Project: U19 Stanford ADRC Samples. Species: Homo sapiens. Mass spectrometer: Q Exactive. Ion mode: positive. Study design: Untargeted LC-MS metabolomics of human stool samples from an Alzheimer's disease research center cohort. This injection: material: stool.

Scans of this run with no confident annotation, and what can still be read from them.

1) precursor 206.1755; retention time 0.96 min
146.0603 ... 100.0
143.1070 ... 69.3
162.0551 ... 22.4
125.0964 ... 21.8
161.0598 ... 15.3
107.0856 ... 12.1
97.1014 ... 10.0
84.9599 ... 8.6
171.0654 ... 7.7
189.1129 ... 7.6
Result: Ion formula C10H24NO3+; adduct and structure open.

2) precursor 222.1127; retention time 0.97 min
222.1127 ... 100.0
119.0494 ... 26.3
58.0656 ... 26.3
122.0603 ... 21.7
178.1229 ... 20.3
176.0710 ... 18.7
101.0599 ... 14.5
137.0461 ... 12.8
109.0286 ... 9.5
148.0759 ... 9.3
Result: Ion C12H16NO3+, likely [M+H]+ of C12H15NO3; structure open.
Fragment ions: 58.0656 C3H8N+ | 101.0599 C5H9O2+ | 109.0286 C6H5O2+ | 119.0494 C8H7O+ | 122.0603 C7H8NO+ | 148.0759 C9H10NO+ (loss of C3H6O2) | 176.0710 C10H10NO2+ (loss of C2H6O) | 178.1229 C11H16NO+ (loss of CO2) | 222.1127 precursor

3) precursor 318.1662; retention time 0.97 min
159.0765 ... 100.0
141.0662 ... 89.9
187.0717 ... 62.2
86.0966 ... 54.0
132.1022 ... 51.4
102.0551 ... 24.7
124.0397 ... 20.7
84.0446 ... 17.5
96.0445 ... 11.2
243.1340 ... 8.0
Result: [M+H]+ of C13H23N3O6; a weak lead is Gly-Glu-Leu, CC(C)CC(NC(=O)C(CCC(=O)O)NC(=O)CN)C(=O)O or something close to it. Class: Carboxylic acids and derivatives.
Structure candidates for C13H23N3O6 [M+H]+, most likely first: Gly-Glu-Leu, CC(C)CC(NC(=O)C(CCC(=O)O)NC(=O)CN)C(=O)O, p=0.33 | Gly-Glu-Ile, CCC(C)C(NC(=O)C(CCC(=O)O)NC(=O)CN)C(=O)O, p=0.09 | not listed, p=0.58
Fragment ions: 84.0446 C4H6NO+ | 86.0966 C5H12N+ | 96.0445 C5H6NO+ | 102.0551 C4H8NO2+ | 124.0397 C6H6NO2+ | 132.1022 C6H14NO2+ | 141.0662 C6H9N2O2+ | 159.0765 C6H11N2O3+ | 187.0717 C7H11N2O4+ | 243.1340 C11H19N2O4+ (loss of C2H5NO2)

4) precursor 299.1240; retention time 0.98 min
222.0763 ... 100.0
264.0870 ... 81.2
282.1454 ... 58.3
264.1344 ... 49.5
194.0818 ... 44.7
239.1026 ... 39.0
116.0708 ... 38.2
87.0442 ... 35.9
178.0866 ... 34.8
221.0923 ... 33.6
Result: Ion formula probably C13H19N2O6+.
Structure candidates for C13H15NO6 [M+NH4]+, most likely first: O=C(O)CCc1cc(O)c2n(c1=O)C(C(=O)O)CCC2, p=0.10 | not listed, p=0.90
Fragment ions: 87.0442 C4H7O2+ | 116.0708 C5H10NO2+ | 178.0866 C10H12NO2+ | 194.0818 C10H12NO3+ | 221.0923 C11H13N2O3+ (loss of C2H6O3) | 222.0763 C11H12NO4+ (loss of C2H7NO2) | 239.1026 C11H15N2O4+ (loss of C2H4O2) | 264.0870 C13H14NO5+ (loss of H2O + NH3)

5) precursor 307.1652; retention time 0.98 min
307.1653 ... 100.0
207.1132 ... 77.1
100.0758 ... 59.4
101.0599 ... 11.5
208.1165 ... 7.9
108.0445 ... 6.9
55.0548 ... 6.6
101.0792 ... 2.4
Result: Ion formula probably C16H23N2O4+. This scan alone may not settle the call.
Fragment ions: 55.0548 C4H7+ | 100.0758 C5H10NO+ | 101.0599 C5H9O2+ | 108.0445 C6H6NO+ | 207.1132 C11H15N2O2+ | 307.1653 precursor

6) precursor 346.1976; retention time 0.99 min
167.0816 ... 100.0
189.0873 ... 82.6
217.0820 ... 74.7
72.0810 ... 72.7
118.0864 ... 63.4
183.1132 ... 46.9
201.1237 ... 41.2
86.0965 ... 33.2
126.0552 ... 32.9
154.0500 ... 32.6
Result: [M+H]+ of C15H27N3O6; a weak lead is Glu-Val-Val, CC(C)C(NC(=O)C(NC(=O)C(N)CCC(=O)O)C(C)C)C(=O)O or something close to it. Class: Polypeptides.
Structure candidates for C15H27N3O6 [M+H]+, most likely first: Glu-Val-Val, CC(C)C(NC(=O)C(NC(=O)C(N)CCC(=O)O)C(C)C)C(=O)O, p=0.41 | not listed, p=0.59
Fragment ions: 72.0810 C4H10N+ | 86.0965 C5H12N+ | 118.0864 C5H12NO2+ | 126.0552 C6H8NO2+ | 154.0500 C7H8NO3+ | 167.0816 C8H11N2O2+ | 183.1132 C9H15N2O2+ | 189.0873 C7H13N2O4+ | 201.1237 C9H17N2O3+ | 217.0820 C8H13N2O5+

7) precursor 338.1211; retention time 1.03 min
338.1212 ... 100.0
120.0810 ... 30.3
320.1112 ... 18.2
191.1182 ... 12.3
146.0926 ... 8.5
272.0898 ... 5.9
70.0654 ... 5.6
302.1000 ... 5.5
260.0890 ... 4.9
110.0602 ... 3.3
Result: Ion formula probably C14H21NNaO7+. This scan alone may not settle the call.
Fragment ions: 70.0654 C4H8N+ | 110.0602 C6H8NO+ | 120.0810 C8H10N+ | 260.0890 C12H15NNaO4+ (loss of C2H6O3) | 320.1112 C14H19NNaO6+ (loss of H2O) | 338.1212 precursor

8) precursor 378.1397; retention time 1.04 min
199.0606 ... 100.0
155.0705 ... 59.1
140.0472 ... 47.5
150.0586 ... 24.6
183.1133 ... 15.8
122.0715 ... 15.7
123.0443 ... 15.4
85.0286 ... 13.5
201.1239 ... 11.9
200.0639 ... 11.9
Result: [M+NH4]+ of C15H20O10; probably Glucosyringic acid, COc1cc(C(=O)O)cc(OC)c1OC1OC(CO)C(O)C(O)C1O or a near isomer. Class: Tannins.
Structure candidates for C15H20O10 [M+NH4]+, most likely first: Glucosyringic acid, COc1cc(C(=O)O)cc(OC)c1OC1OC(CO)C(O)C(O)C1O, p=0.38 | Benzoic acid + 1O, 2MeO, O-Hex, COc1cc(C(=O)OC2OC(CO)C(O)C(O)C2O)cc(OC)c1O, p=0.12 | not listed, p=0.50
Fragment ions: 85.0286 C4H5O2+ | 123.0443 C7H7O2+ | 140.0472 C7H8O3+• | 155.0705 C8H11O3+ | 199.0606 C9H11O5+

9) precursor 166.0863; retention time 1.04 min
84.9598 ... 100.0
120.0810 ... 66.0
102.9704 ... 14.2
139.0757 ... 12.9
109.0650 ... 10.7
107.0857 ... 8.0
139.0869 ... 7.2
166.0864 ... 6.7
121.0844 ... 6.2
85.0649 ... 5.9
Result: Ion formula C9H12NO2+; adduct and structure open. Possibly formed in the source. Much of the strong signal is not assigned to this ion.

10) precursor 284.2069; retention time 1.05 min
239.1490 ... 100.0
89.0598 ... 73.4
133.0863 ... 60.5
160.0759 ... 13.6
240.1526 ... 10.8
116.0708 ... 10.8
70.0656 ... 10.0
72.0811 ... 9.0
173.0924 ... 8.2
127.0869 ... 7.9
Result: Tentatively 3,6,9,12,15-Pentaoxaheptadecan-1-ol, CCOCCOCCOCCOCCOCCO (C12H26O6, [M+NH4]+). Class: Organooxygen compounds.
Structure candidates for C12H26O6 [M+NH4]+, most likely first: 3,6,9,12,15-Pentaoxaheptadecan-1-ol, CCOCCOCCOCCOCCOCCO, p=0.51 | not listed, p=0.49
Fragment ions: 89.0598 C4H9O2+ | 133.0863 C6H13O3+ | 239.1490 C10H23O6+ (loss of C2H7N)

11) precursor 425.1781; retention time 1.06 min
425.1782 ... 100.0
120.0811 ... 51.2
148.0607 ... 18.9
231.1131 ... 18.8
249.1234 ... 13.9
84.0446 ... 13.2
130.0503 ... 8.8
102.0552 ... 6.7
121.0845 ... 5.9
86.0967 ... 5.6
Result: By mass alone: 148.0607 C5H10NO4+, 130.0503 C5H8NO3+, 120.0811 C8H10N+, 102.0552 C4H8NO2+, 86.0967 C5H12N+, 84.0446 C4H6NO+. Often a marker: 120.0811 (phenylalanine immonium), 84.0446 (glutamate or glutamine fragment); isomers are possible. Formula: undetermined. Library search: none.

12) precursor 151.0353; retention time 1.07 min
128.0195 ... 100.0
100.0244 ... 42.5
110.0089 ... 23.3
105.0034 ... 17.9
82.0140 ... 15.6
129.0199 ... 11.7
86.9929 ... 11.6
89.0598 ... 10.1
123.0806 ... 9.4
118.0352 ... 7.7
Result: Likely magnesium adduct ion: MgC5H7N2O2+.

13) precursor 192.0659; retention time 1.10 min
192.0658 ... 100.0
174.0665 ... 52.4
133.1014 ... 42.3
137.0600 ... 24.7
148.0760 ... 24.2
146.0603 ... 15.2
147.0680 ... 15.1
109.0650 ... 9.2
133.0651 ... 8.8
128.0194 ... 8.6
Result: Ion C10H10NO3+, likely [M+H]+ of C10H9NO3; structure open.
Fragment ions: 109.0650 C7H9O+ (loss of C3HNO2) | 133.0651 C9H9O+ (loss of CHNO2) | 137.0600 C8H9O2+ (loss of C2HNO) | 146.0603 C9H8NO+ (loss of CH2O2) | 147.0680 C9H9NO+• | 148.0760 C9H10NO+ (loss of CO2) | 192.0658 precursor

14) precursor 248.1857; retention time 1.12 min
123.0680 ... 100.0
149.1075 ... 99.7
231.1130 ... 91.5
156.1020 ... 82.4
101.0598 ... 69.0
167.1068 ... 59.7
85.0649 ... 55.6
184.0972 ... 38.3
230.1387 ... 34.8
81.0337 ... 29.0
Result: Ion formula C12H26NO4+; adduct and structure open. This scan alone may not settle the call.
Fragment ions: 81.0337 C5H5O+ | 85.0649 C5H9O+ | 101.0598 C5H9O2+ | 167.1068 C10H15O2+ (loss of C2H11NO2)

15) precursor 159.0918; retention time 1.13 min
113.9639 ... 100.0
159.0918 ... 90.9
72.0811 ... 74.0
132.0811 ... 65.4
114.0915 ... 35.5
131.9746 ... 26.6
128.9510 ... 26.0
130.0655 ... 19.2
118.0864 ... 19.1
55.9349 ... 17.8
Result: Ion formula probably C10H11N2+. Much of the strong signal is not assigned to this ion.

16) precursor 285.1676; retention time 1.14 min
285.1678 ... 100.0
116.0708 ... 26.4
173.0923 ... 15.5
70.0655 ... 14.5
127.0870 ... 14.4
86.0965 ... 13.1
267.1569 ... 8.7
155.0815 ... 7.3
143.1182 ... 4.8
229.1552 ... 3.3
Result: Neutral losses: H2O to 267.1569. Ranked ion formulas (unconfirmed): C11H21N6O3+ (90% of fragment height). Top candidate: [M+H]+ of C11H20N6O3. Assuming C11H21N6O3+: main product ions: 267.1569 C11H19N6O2+, 173.0923 C7H13N2O3+, 155.0815 C7H11N2O2+, 143.1182 C7H15N2O+, 127.0870 C6H11N2O+, 116.0708 C5H10NO2+, 86.0965 C5H12N+, 70.0655 C4H8N+. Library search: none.

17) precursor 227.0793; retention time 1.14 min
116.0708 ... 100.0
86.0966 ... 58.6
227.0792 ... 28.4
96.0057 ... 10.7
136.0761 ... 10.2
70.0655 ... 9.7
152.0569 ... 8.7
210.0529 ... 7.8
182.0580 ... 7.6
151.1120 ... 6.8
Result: Tentatively Tryptophan, NC(Cc1c[nH]c2ccccc12)C(=O)O (C11H12N2O2, [M+Na]+).
Structure candidates for C11H12N2O2 [M+Na]+, most likely first: Tryptophan, NC(Cc1c[nH]c2ccccc12)C(=O)O, p=0.56 | not listed, p=0.44
Fragment ions: 70.0655 C4H8N+ | 96.0057 C2H3NNaO2+ | 116.0708 C5H10NO2+ | 136.0761 C8H10NO+ (loss of C3H2NNaO) | 182.0580 C10H9NNaO+ (loss of CH3NO) | 210.0529 C11H9NNaO2+ (loss of NH3) | 227.0792 precursor

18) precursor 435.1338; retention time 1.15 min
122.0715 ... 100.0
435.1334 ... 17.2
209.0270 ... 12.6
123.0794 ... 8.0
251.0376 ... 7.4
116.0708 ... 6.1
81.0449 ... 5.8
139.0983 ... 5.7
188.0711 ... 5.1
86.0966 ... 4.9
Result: Ion C19H23N4O6S+, likely [M+H]+ of C19H22N4O6S; structure open.
Structure candidates, most likely first: CC(=C(CCOC(=O)CO)SC(=O)c1ccco1)N(C=O)Cc1cnc(C)nc1N as [M+H]+ (in silico), p=0.09 | Cc1ncc(C[n+]2csc(CCOC(=O)C=C(CCC(=O)O)C(=O)O)c2C)c(N)n1 as [M]+ (in silico), p=0.04 | not listed, p=0.87
Fragment ions: 81.0449 C4H5N2+ | 86.0966 C5H12N+ | 116.0708 C5H10NO2+ | 122.0715 C6H8N3+ | 139.0983 C6H11N4+ | 188.0711 C11H10NO2+ | 209.0270 C10H9O3S+ | 251.0376 C12H11O4S+ | 435.1334 precursor

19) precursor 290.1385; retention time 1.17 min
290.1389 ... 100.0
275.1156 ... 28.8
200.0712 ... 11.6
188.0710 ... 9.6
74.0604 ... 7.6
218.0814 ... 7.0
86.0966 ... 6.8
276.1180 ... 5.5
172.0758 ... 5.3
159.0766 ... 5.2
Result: Ion C16H20NO4+, likely [M+H]+ of C16H19NO4; structure open. This scan alone may not settle the call.
Fragment ions: 74.0604 C3H8NO+ | 86.0966 C5H12N+ | 172.0758 C11H10NO+ | 188.0710 C11H10NO2+ | 200.0712 C12H10NO2+ (loss of C4H10O2) | 218.0814 C12H12NO3+ (loss of C4H8O) | 275.1156 C15H17NO4+• | 290.1389 precursor

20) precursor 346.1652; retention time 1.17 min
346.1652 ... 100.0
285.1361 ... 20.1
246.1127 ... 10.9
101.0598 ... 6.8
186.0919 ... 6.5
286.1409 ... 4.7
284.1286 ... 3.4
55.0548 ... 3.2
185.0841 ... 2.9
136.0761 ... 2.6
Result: Ion formula probably C19H24NO5+. This scan alone may not settle the call.
Fragment ions: 55.0548 C4H7+ | 101.0598 C5H9O2+ | 136.0761 C8H10NO+ | 185.0841 C12H11NO+• | 186.0919 C12H12NO+ | 246.1127 C14H16NO3+ | 284.1286 C17H18NO3+ (loss of C2H6O2) | 285.1361 C17H19NO3+• | 346.1652 precursor

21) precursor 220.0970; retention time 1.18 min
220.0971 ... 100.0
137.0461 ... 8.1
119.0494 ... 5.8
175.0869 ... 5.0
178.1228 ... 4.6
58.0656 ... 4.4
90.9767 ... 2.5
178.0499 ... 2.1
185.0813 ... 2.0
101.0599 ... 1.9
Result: Ion formula probably C12H14NO3+. This scan alone may not settle the call.
Fragment ions: 58.0656 C3H8N+ | 101.0599 C5H9O2+ | 119.0494 C8H7O+ | 178.0499 C9H8NO3+ (loss of C3H6) | 220.0971 precursor

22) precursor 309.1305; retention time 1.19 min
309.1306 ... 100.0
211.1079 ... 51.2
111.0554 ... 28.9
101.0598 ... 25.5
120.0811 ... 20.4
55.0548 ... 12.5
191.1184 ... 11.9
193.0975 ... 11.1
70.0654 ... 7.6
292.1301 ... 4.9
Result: By mass alone: 120.0811 C8H10N+, 111.0554 C5H7N2O+, 101.0598 C5H9O2+, 70.0654 C4H8N+, 55.0548 C4H7+. Often a marker: 120.0811 (phenylalanine immonium); isomers are possible. Ranked ion formulas (unconfirmed): C12H17N6O4+ (82% of fragment height). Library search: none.

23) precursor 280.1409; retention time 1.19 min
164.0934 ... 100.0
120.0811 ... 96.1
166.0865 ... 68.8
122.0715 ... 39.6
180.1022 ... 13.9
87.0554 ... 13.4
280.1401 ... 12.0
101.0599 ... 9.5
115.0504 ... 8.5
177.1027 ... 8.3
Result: Ranked ion formulas (unconfirmed): C12H18N5O3+ (90% of fragment height). Top candidate: [M+H]+ of C12H17N5O3. Assuming C12H18N5O3+: assigned ions: 180.1022 C10H14NO2+, 177.1027 C10H13N2O+, 166.0865 C9H12NO2+, 164.0934 C7H10N5+, 122.0715 C6H8N3+, 120.0811 C8H10N+, 115.0504 C4H7N2O2+, 101.0599 C5H9O2+, 87.0554 C3H7N2O+. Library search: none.

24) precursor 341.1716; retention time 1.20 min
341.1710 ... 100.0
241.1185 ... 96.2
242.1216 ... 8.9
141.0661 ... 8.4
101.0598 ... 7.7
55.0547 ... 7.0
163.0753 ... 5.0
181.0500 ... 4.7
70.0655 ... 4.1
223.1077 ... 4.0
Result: By mass alone: 141.0661 C6H9N2O2+, 101.0598 C5H9O2+, 55.0547 C4H7+. Formula: undetermined. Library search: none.

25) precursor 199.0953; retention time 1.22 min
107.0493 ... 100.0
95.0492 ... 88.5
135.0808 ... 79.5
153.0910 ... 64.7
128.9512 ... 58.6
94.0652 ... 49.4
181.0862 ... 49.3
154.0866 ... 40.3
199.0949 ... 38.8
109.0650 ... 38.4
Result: Neutral losses: CH2O2 to 153.0910. By mass alone: 154.0866 C8H12NO2+, 135.0808 C9H11O+, 109.0650 C7H9O+, 107.0493 C7H7O+, 95.0492 C6H7O+, 94.0652 C6H8N+. Formula: undetermined. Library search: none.

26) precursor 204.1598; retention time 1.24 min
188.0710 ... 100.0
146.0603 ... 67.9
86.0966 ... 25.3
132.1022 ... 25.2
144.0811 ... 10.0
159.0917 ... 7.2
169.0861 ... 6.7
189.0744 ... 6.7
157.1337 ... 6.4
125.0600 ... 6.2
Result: Ion formula probably C10H22NO3+. This spectrum alone may not be enough to confirm it. Much of the strong signal is not assigned to this ion.

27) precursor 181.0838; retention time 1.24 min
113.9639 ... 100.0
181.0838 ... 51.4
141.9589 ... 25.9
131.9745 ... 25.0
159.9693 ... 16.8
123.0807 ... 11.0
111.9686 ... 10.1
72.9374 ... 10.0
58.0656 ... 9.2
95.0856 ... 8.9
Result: Ion formula C8H14NaO3+; adduct and structure open. Another ion of the same compound would help confirm this. Much of the strong signal is not assigned to this ion.

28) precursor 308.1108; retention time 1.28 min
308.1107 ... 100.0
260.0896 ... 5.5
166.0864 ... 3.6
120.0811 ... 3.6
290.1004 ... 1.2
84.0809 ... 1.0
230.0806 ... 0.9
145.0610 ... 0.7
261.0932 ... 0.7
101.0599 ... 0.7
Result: Ion formula probably C13H19NNaO6+.
Fragment ions: 84.0809 C5H10N+ | 101.0599 C5H9O2+ | 120.0811 C8H10N+ | 166.0864 C9H12NO2+ | 230.0806 C13H12NO3+ (loss of H7NaO3) | 260.0896 C12H15NNaO4+ (loss of CH4O2) | 290.1004 C13H17NNaO5+ (loss of H2O) | 308.1107 precursor

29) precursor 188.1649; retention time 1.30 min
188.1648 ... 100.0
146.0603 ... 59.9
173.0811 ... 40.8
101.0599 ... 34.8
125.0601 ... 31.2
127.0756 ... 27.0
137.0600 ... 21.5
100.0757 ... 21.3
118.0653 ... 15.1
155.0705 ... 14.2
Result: Ion C10H22NO2+, likely [M+H]+ of C10H21NO2; structure open.

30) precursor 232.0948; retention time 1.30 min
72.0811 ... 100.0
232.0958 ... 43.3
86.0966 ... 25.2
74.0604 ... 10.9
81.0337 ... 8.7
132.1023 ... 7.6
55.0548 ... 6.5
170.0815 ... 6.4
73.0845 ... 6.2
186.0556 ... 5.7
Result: Ion C11H15NNaO3+, likely [M+Na]+ of C11H15NO3; structure open. This scan alone may not settle the call.
Fragment ions: 55.0548 C4H7+ | 72.0811 C4H10N+ | 74.0604 C3H8NO+ | 81.0337 C5H5O+ | 86.0966 C5H12N+ | 170.0815 C8H12NO3+ (loss of C3H3Na) | 232.0958 precursor

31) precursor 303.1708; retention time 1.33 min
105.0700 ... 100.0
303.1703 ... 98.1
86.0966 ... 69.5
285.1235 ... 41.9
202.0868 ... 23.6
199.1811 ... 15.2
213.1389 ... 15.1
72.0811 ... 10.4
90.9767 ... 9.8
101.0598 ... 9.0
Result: By mass alone: 105.0700 C8H9+, 101.0598 C5H9O2+, 86.0966 C5H12N+, 72.0811 C4H10N+. Often a marker: 86.0966 (leucine or isoleucine immonium); isomers are possible. Formula: undetermined. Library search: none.

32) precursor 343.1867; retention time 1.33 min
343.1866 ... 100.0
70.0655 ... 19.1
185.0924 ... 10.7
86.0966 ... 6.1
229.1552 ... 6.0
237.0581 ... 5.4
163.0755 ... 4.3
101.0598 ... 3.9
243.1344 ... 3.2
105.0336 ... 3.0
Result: Ion formula probably C16H27N2O6+.
Fragment ions: 70.0655 C4H8N+ | 86.0966 C5H12N+ | 101.0598 C5H9O2+ | 105.0336 C7H5O+ | 163.0755 C10H11O2+ | 185.0924 C8H13N2O3+ | 229.1552 C11H21N2O3+ | 243.1344 C11H19N2O4+ | 343.1866 precursor

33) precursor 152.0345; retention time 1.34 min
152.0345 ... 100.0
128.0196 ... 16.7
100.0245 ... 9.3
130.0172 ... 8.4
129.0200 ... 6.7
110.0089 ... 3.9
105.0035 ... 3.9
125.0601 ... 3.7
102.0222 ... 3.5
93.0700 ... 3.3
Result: Formula: undetermined. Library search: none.

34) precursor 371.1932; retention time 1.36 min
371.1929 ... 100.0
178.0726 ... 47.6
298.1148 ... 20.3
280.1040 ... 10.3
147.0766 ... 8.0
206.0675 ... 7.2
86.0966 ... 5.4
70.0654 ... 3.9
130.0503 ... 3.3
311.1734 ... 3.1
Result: By mass alone: 147.0766 C5H11N2O3+, 130.0503 C5H8NO3+, 86.0966 C5H12N+, 70.0654 C4H8N+. Formula: undetermined. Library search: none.
